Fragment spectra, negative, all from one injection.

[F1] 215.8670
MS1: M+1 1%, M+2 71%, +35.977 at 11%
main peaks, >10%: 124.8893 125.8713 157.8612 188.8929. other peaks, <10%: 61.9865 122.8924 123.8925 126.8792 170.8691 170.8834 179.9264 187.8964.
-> Likely inorganic or metal-containing ion. Elutes at 3 s. Energy setting: 30.

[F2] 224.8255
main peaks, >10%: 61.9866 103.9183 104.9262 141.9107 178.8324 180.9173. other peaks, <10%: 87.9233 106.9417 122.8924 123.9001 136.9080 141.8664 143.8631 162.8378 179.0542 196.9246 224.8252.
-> Likely inorganic or metal-containing ion. The spectrum may be mixed. Elutes at 6 s. Energy setting: 30.

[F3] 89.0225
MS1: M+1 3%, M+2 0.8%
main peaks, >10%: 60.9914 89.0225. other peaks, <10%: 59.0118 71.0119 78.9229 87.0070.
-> Precursor loses H2O to 71.0119, C2H4 to 60.9914. No confident formula. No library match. Elutes at 7 s. Energy setting: 30.

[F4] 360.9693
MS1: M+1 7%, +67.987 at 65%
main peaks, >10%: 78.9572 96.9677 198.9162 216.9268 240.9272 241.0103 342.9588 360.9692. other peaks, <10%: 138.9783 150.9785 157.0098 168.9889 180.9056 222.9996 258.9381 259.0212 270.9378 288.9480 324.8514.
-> Likely inorganic or metal-containing ion. Elutes at 47 s. Energy setting: 30.

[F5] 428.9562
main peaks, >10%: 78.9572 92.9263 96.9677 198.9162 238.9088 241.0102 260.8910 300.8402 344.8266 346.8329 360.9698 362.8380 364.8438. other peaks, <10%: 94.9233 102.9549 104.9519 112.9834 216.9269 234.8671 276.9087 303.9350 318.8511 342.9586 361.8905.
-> Likely inorganic or metal-containing ion. Elutes at 47 s. Energy setting: 30.

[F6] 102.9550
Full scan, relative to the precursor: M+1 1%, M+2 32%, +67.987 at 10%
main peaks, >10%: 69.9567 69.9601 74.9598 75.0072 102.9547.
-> Likely inorganic or metal-containing ion. Elutes at 48 s. Energy setting: 30.

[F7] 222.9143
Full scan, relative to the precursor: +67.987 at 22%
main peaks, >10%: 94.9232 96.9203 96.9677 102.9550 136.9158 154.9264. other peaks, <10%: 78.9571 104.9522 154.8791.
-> Likely inorganic or metal-containing ion. Elutes at 49 s. Energy setting: 30.

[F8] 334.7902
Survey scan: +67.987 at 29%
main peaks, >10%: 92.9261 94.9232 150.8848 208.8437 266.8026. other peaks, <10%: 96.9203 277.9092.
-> Likely inorganic or metal-containing ion. Elutes at 51 s. Energy setting: 30.

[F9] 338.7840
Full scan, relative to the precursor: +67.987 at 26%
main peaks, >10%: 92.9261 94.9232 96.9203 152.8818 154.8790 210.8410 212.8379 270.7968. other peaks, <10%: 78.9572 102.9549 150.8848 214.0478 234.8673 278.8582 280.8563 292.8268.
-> Likely inorganic or metal-containing ion. Elutes at 52 s. Energy setting: 30.

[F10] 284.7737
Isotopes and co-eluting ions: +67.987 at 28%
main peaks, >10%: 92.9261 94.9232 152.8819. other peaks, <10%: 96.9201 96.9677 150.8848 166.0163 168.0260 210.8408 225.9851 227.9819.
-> Likely inorganic or metal-containing ion. Elutes at 52 s. Energy setting: 30.

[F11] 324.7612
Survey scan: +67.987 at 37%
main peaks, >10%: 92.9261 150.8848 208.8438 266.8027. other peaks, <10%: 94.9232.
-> Likely inorganic or metal-containing ion. Elutes at 52 s. Energy setting: 30.

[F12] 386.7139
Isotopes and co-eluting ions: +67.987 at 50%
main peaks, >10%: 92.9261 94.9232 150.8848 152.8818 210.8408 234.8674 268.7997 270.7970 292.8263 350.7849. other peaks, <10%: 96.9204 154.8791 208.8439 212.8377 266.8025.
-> Likely inorganic or metal-containing ion. Elutes at 53 s. Energy setting: 30.

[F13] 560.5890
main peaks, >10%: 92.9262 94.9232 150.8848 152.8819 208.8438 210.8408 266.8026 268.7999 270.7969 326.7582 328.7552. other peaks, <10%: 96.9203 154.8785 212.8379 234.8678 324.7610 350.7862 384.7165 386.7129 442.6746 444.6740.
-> Likely inorganic or metal-containing ion. Elutes at 53 s. Energy setting: 30.

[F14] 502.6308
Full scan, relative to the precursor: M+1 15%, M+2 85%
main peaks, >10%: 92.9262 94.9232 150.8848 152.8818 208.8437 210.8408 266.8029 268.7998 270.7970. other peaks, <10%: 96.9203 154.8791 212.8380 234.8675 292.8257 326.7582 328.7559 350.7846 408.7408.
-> Likely inorganic or metal-containing ion. Elutes at 53 s. Energy setting: 30.

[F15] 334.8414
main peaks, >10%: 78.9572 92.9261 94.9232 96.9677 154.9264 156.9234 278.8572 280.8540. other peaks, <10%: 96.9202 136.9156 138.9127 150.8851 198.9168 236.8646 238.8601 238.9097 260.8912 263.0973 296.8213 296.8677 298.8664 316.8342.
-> Likely inorganic or metal-containing ion. Elutes at 57 s. Energy setting: 30.

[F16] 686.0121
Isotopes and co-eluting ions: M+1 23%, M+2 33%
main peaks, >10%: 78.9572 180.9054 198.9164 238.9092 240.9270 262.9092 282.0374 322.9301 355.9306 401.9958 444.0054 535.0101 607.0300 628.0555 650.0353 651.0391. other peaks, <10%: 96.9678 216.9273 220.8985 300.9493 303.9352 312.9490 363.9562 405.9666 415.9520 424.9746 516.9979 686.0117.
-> Likely inorganic or metal-containing ion. Elutes at 61 s. Energy setting: 30.

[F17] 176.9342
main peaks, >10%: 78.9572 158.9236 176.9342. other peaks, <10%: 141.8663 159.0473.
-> Precursor loses H2O to 158.9236, H3PO4 to 78.9572. No confident formula. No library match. Elutes at 64 s. Energy setting: 30.

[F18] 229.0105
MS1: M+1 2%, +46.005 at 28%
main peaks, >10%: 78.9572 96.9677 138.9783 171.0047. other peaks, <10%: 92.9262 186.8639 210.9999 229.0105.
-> Best ion formula, uncertain: C5H10O8P-. Another ion of the same compound would help confirm this. Much of the strong signal is not assigned to this ion. Elutes at 64 s. Energy setting: 30.

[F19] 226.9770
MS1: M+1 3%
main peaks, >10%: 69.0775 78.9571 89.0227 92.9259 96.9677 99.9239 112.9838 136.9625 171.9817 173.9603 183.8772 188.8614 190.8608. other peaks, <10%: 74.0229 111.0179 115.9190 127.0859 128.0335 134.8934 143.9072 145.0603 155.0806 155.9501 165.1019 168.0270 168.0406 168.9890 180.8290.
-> Likely inorganic or metal-containing ion. Elutes at 87 s. Energy setting: 30.

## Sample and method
Species: Homo sapiens
This injection: time: 72 h pyruvate deprivation; material: colorectal cancer cells; genotype: SIRT3 knockdown (shSIRT3); treatment: nicotinamide 10 mM for 6 h, then pyruvate deprivation; method: negative mode, HSS T3 reversed phase; strain: RKO
Data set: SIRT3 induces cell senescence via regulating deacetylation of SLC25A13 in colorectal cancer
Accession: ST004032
